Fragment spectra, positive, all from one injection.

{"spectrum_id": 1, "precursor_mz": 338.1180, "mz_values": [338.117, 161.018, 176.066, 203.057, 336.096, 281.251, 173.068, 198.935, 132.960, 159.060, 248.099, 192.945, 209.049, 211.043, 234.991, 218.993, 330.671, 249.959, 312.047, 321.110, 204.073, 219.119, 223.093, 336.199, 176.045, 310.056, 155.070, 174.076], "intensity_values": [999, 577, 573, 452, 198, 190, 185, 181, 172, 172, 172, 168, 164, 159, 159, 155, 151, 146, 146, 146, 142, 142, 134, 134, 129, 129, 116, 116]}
Precursor loses C6H10O5 to 176.066. By mass alone: 155.070 C8H11O3+. No formula scored well. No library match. tR 0.7 min.

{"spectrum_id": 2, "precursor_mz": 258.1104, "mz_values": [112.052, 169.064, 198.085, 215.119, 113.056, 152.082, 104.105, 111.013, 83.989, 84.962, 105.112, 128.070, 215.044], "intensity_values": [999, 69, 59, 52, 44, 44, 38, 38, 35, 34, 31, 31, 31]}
Composition C8H21NO6P+; not identified further. This scan alone may not settle the call. tR 0.8 min.

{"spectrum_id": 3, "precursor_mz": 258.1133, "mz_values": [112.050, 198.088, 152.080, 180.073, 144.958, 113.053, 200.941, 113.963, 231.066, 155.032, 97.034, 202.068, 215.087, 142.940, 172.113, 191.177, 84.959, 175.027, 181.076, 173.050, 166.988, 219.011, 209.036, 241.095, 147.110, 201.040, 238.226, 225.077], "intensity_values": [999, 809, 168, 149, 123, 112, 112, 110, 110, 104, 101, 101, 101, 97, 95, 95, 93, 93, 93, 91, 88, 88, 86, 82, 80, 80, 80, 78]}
By mass alone: 172.113 C12H14N+. No formula scored well. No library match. tR 0.8 min.

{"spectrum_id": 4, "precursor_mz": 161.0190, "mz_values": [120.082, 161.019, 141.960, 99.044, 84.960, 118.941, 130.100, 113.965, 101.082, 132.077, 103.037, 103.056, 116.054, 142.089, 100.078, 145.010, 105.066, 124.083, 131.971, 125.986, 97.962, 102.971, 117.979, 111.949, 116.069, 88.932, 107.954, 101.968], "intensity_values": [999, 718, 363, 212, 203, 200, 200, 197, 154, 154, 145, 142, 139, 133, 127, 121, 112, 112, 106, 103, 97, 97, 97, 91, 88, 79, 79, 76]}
No formula scored well. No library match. tR 0.8 min.

{"spectrum_id": 5, "precursor_mz": 166.0506, "mz_values": [120.044, 121.046, 166.051, 123.043, 147.048, 122.058, 119.050, 129.021], "intensity_values": [999, 199, 133, 78, 60, 42, 38, 33], "assignment": ["C7H6NO+ loss of CH2O2", "", "C8H8NO3+ (precursor)", "", "", "", "", ""]}
C8H8NO3+; most likely C8H7NO3 as [M+H]+. No structure assigned. tR 0.9 min.

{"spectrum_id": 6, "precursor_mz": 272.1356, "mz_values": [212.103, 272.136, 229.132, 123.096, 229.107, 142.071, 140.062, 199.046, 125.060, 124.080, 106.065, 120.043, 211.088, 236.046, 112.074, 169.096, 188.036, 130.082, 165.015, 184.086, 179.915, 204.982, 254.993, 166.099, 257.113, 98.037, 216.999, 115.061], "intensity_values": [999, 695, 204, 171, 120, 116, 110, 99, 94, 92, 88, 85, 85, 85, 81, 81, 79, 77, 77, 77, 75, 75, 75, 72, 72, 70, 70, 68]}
By mass alone: 125.060 C7H9O2+, 106.065 C7H8N+. No formula scored well. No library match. tR 0.9 min.

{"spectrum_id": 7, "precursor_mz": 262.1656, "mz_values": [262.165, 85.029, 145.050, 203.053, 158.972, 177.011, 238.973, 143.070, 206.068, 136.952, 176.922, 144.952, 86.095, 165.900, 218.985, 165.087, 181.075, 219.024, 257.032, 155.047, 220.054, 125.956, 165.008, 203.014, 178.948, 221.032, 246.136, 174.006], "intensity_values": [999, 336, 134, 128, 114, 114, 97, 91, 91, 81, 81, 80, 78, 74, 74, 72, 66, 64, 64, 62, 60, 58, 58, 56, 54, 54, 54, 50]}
Tentative composition C12H24NO5+. The call may need more than this one scan. tR 1.0 min.

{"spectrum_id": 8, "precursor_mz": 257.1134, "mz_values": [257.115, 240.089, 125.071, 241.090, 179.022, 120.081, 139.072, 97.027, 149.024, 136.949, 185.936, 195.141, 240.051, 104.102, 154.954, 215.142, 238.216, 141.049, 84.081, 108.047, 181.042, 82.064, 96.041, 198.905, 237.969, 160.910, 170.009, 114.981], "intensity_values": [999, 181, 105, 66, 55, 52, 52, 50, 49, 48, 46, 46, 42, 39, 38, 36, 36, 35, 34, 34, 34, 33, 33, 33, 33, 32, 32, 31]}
Precursor loses C5H8O4 to 125.071. By mass alone: 170.009 C6H4NO5+, 125.071 C6H9N2O+, 120.081 C8H10N+, 84.081 C5H10N+. No formula scored well. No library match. tR 1.1 min.

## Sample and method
Species: Homo sapiens
Acquired on: maXis 4G
Preparation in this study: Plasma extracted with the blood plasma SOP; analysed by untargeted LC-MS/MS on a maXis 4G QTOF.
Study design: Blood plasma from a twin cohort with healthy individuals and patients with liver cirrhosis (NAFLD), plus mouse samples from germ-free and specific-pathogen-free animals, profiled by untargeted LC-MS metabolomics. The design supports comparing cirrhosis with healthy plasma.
Clinical group: healthy
Material: blood plasma
Study: Nobel twin study blood plasma
Repository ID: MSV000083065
